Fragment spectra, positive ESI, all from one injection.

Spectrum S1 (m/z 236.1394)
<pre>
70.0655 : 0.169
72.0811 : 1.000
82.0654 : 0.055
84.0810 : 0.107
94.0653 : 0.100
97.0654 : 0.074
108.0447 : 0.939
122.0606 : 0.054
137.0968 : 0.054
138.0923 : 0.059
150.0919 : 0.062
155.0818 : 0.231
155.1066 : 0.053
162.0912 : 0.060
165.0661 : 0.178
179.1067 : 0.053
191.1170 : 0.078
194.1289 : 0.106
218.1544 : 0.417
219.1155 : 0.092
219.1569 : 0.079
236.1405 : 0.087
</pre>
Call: Ion C12H18N3O2+, likely [M+H]+ of C12H17N3O2; structure open. (p = 0.79). Eluted at 2.7 min.
Peak assignments: 70.0655 = C4H8N+; 72.0811 = C4H10N+; 82.0654 = C5H8N+; 84.0810 = C5H10N+; 94.0653 = C6H8N+; 97.0654 = C6H9O+; 108.0447 = C6H6NO+; 122.0606 = C7H8NO+; 137.0968 = C9H13O+; 138.0923 = C8H12NO+; 150.0919 = C9H12NO+; 155.0818 = C7H11N2O2+; 155.1066 = C9H15O2+; 162.0912 = C10H12NO+; 165.0661 = C8H9N2O2+; 179.1067 = C11H15O2+; 194.1289 = C10H16N3O+; 236.1405 = precursor
Candidates for C12H17N3O2 [M+H]+, with the chance of each: Cn1cccc1C(=O)NCC(=O)N1CCCC1 (in silico) 7%; Inidascamine, NC(C(=O)N1CCCC1)C(O)c1ccncc1 4%; not listed 89%

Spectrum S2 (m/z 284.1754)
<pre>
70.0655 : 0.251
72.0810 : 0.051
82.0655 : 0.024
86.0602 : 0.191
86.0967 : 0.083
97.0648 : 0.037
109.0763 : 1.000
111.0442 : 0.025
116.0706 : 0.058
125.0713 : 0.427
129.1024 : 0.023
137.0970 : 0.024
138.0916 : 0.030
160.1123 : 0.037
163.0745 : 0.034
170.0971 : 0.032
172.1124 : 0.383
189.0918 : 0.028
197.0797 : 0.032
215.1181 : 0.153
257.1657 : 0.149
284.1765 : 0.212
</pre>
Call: Mass differences fit HCN to 257.1657. Small ions: 172.1124 C12H14N+, 125.0713 C6H9N2O+, 109.0763 C6H9N2+, 86.0967 C5H12N+, 86.0602 C4H8NO+, 72.0810 C4H10N+, 70.0655 C4H8N+. Often a marker: 70.0655 (proline immonium); isomers are possible. Tentative formulas, best first: C17H22N3O+ (86% of fragment height). Eluted at 2.8 min.

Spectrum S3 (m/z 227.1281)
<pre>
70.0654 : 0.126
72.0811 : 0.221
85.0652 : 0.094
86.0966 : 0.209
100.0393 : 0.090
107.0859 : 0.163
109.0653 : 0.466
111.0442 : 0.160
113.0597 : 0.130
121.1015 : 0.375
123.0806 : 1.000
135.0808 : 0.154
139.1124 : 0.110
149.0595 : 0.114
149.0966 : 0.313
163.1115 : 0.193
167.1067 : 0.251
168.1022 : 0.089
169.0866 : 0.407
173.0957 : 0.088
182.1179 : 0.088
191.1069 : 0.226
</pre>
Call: Mass differences fit 2 H2O to 191.1069, C2H4O2 to 167.1067, CH2O2 + H2O to 163.1115. Small ions: 169.0866 C9H13O3+, 168.1022 C9H14NO2+, 163.1115 C11H15O+, 149.0966 C10H13O+, 139.1124 C9H15O+, 135.0808 C9H11O+, 123.0806 C8H11O+, 121.1015 C9H13+, 113.0597 C6H9O2+, 111.0442 C6H7O2+, 109.0653 C7H9O+, 107.0859 C8H11+, 86.0966 C5H12N+, 85.0652 C5H9O+, 72.0811 C4H10N+, 70.0654 C4H8N+. Often a marker: 86.0966 (leucine or isoleucine immonium); isomers are possible. Eluted at 2.8 min.

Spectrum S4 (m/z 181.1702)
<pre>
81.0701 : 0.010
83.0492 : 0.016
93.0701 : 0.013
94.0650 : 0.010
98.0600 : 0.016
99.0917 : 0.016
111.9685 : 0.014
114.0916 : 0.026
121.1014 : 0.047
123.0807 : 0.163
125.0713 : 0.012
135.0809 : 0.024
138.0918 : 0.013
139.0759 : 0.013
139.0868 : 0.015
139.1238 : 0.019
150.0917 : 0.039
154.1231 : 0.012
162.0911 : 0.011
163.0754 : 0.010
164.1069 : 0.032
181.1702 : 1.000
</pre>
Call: Mass differences fit C3H6 to 139.1238. Small ions: 121.1014 C9H13+, 99.0917 C5H11N2+, 94.0650 C6H8N+, 93.0701 C7H9+, 81.0701 C6H9+. Eluted at 2.8 min.

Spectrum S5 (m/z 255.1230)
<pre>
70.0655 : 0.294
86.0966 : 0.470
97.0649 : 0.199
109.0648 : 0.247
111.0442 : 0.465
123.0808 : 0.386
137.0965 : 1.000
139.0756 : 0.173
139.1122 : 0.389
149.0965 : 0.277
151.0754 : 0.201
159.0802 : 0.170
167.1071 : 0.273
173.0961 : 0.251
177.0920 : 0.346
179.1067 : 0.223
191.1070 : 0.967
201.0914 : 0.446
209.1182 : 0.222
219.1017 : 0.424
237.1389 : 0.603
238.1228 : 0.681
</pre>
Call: Mass differences fit 2 H2O to 219.1017, 3 H2O to 201.0914, CH2O2 + H2O to 191.1070, C5H8O4 to 123.0808. Small ions: 167.1071 C10H15O2+, 149.0965 C10H13O+, 139.1122 C9H15O+, 139.0756 C8H11O2+, 137.0965 C9H13O+, 123.0808 C8H11O+, 111.0442 C6H7O2+, 109.0648 C7H9O+, 97.0649 C6H9O+, 86.0966 C5H12N+, 70.0655 C4H8N+. Often a marker: 86.0966 (leucine or isoleucine immonium), 70.0655 (proline immonium); isomers are possible. Eluted at 2.8 min.

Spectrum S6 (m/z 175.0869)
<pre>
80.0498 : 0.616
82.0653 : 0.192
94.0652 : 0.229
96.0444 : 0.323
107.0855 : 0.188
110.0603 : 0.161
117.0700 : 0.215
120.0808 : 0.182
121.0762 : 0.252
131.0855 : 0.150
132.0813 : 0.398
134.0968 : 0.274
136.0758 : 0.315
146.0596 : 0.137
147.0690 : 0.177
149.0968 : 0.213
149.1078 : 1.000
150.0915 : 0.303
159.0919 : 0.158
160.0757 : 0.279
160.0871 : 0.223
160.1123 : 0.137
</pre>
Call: Best ion formula, uncertain: C10H11N2O+. (p = 0.52). Eluted at 2.8 min.
Peak assignments: 80.0498 = C5H6N+; 82.0653 = C5H8N+; 94.0652 = C6H8N+; 96.0444 = C5H6NO+; 107.0855 = C8H11+; 110.0603 = C6H8NO+; 117.0700 = C9H9+; 120.0808 = C8H10N+; 121.0762 = C7H9N2+; 132.0813 = C9H10N+; 136.0758 = C8H10NO+; 146.0596 = C9H8NO+; 147.0690 = C9H9NO+•

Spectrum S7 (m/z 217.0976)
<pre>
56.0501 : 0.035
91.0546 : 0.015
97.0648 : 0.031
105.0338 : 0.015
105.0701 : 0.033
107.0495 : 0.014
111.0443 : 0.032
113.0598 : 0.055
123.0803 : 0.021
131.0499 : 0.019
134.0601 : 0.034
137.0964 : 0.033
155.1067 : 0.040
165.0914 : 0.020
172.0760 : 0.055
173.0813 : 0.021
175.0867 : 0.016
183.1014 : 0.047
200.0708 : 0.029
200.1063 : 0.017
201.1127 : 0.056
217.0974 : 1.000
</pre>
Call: Ion C12H13N2O2+, likely [M+H]+ of C12H12N2O2; structure open. (p = 0.89). Eluted at 2.8 min.
Peak assignments: 56.0501 = C3H6N+; 91.0546 = C7H7+; 97.0648 = C6H9O+; 105.0338 = C7H5O+; 105.0701 = C8H9+; 107.0495 = C7H7O+; 111.0443 = C6H7O2+; 113.0598 = C6H9O2+; 123.0803 = C8H11O+; 131.0499 = C9H7O+; 134.0601 = C8H8NO+; 172.0760 = C11H10NO+; 175.0867 = C10H11N2O+; 200.0708 = C12H10NO2+; 217.0974 = precursor

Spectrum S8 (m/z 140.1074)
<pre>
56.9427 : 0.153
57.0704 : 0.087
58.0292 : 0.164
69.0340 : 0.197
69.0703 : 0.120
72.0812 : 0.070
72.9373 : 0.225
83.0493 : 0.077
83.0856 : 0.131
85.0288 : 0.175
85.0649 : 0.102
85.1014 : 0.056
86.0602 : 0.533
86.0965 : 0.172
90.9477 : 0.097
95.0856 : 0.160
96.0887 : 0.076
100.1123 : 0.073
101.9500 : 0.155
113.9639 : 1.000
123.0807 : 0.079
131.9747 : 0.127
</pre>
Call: Best ion formula, uncertain: C8H14NO+. Much of the strong signal is not assigned to this ion. Eluted at 2.8 min.

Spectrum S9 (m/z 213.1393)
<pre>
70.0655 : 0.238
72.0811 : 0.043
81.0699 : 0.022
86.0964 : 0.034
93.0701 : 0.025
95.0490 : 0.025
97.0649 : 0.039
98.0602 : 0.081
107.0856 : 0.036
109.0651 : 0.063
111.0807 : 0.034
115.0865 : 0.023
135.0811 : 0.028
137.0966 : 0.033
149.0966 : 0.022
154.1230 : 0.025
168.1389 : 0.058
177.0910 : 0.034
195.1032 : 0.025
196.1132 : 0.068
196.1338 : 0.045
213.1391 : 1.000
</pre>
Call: Best ion formula, uncertain: C14H17N2+. This scan alone may not settle the call. Eluted at 2.9 min.

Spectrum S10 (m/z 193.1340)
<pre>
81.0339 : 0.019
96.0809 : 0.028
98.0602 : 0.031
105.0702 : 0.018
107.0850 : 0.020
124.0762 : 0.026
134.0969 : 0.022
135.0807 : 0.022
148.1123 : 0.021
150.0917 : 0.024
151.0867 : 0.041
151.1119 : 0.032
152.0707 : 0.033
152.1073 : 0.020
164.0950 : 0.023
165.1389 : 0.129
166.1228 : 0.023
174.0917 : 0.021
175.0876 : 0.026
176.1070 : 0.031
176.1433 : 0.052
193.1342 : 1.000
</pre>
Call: Best ion formula, uncertain: C11H17N2O+. (p = 0.52). Eluted at 2.9 min.
Peak assignments: 81.0339 = C5H5O+; 96.0809 = C6H10N+; 98.0602 = C5H8NO+; 105.0702 = C8H9+; 107.0850 = C8H11+; 124.0762 = C7H10NO+; 134.0969 = C9H12N+; 135.0807 = C9H11O+; 148.1123 = C10H14N+; 150.0917 = C9H12NO+; 151.0867 = C8H11N2O+; 151.1119 = C10H15O+; 152.1073 = C9H14NO+; 164.0950 = C9H12N2O+•; 165.1389 = C10H17N2+; 166.1228 = C10H16NO+; 176.1070 = C11H14NO+; 193.1342 = precursor

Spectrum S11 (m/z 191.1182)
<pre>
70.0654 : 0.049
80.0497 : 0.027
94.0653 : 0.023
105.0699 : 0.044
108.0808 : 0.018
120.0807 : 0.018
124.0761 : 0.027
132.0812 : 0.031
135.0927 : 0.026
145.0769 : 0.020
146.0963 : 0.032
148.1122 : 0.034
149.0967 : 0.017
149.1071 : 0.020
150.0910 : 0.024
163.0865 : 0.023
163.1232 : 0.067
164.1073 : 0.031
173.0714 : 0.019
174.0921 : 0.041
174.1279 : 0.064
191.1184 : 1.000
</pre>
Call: Best ion formula, uncertain: C11H15N2O+. (p = 0.89). Eluted at 2.9 min.
Peak assignments: 70.0654 = C4H8N+; 80.0497 = C5H6N+; 94.0653 = C6H8N+; 105.0699 = C8H9+; 108.0808 = C7H10N+; 120.0807 = C8H10N+; 124.0761 = C7H10NO+; 132.0812 = C9H10N+; 135.0927 = C8H11N2+; 145.0769 = C9H9N2+; 146.0963 = C10H12N+; 148.1122 = C10H14N+; 149.0967 = C10H13O+; 149.1071 = C9H13N2+; 150.0910 = C9H12NO+; 163.0865 = C9H11N2O+; 163.1232 = C10H15N2+; 164.1073 = C10H14NO+; 174.0921 = C11H12NO+; 191.1184 = precursor

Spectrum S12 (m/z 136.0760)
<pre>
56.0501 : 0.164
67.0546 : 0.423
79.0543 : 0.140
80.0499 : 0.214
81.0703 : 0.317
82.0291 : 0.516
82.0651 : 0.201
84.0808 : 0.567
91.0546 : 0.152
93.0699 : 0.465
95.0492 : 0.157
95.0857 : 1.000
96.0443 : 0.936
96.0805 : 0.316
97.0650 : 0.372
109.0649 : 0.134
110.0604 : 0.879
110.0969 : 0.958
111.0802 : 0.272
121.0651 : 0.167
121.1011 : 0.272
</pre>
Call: Best ion formula, uncertain: C8H10NO+. (p = 0.55). Eluted at 2.9 min.
Peak assignments: 56.0501 = C3H6N+; 67.0546 = C5H7+; 79.0543 = C6H7+; 80.0499 = C5H6N+; 81.0703 = C6H9+; 82.0291 = C4H4NO+; 82.0651 = C5H8N+; 91.0546 = C7H7+; 93.0699 = C7H9+; 95.0492 = C6H7O+; 96.0443 = C5H6NO+; 97.0650 = C6H9O+; 109.0649 = C7H9O+; 110.0604 = C6H8NO+

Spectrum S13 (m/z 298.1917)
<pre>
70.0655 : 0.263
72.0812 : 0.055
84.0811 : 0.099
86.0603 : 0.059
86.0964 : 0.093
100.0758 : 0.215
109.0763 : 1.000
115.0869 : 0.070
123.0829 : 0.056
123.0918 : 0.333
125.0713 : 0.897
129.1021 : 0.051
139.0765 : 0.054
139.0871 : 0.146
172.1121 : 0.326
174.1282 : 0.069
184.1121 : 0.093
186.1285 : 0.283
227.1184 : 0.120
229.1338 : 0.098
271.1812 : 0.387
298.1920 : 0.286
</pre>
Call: Best ion formula, uncertain: C18H24N3O+. This ion alone may not settle the call. (p = 0.75). Eluted at 2.9 min.
Peak assignments: 70.0655 = C4H8N+; 72.0812 = C4H10N+; 84.0811 = C5H10N+; 86.0603 = C4H8NO+; 86.0964 = C5H12N+; 100.0758 = C5H10NO+; 109.0763 = C6H9N2+; 115.0869 = C5H11N2O+; 123.0918 = C7H11N2+; 125.0713 = C6H9N2O+; 129.1021 = C6H13N2O+; 139.0871 = C7H11N2O+; 172.1121 = C12H14N+; 174.1282 = C12H16N+; 184.1121 = C13H14N+; 186.1285 = C13H16N+; 227.1184 = C14H15N2O+; 229.1338 = C14H17N2O+; 271.1812 = C17H23N2O+; 298.1920 = precursor

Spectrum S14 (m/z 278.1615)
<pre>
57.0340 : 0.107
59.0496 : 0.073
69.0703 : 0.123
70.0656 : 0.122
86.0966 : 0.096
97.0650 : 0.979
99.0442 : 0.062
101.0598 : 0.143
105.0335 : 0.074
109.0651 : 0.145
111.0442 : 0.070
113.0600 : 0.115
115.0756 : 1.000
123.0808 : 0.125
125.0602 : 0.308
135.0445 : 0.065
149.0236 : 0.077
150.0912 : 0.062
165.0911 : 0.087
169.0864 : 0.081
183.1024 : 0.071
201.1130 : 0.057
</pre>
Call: Small ions: 115.0756 C6H11O2+, 113.0600 C6H9O2+, 101.0598 C5H9O2+, 99.0442 C5H7O2+, 97.0650 C6H9O+, 86.0966 C5H12N+, 70.0656 C4H8N+, 69.0703 C5H9+, 59.0496 C3H7O+, 57.0340 C3H5O+. Eluted at 3.0 min.

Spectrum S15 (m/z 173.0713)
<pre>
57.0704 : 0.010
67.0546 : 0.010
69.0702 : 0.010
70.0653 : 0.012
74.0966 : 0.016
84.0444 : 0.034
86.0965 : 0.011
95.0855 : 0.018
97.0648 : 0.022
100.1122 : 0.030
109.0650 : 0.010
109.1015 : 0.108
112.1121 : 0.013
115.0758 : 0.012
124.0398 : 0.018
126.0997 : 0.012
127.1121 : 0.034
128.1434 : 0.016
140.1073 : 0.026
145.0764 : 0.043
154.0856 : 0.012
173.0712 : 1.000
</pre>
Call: Mass differences fit CO to 145.0764. Small ions: 145.0764 C9H9N2+, 109.1015 C8H13+, 109.0650 C7H9O+, 97.0648 C6H9O+, 95.0855 C7H11+, 69.0702 C5H9+, 67.0546 C5H7+, 57.0704 C4H9+. Eluted at 3.0 min.

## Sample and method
Organism or sample type: Homo sapiens
MS platform: Q Exactive
Study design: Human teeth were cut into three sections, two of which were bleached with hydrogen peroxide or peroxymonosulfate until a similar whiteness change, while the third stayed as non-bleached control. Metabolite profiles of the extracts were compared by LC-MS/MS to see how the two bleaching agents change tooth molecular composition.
Material: tooth crown (enamel and dentin)
Treatment: hydrogen peroxide bleaching
Method: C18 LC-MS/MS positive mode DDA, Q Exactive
Study: phase 3 300 human teeth samples
Accession: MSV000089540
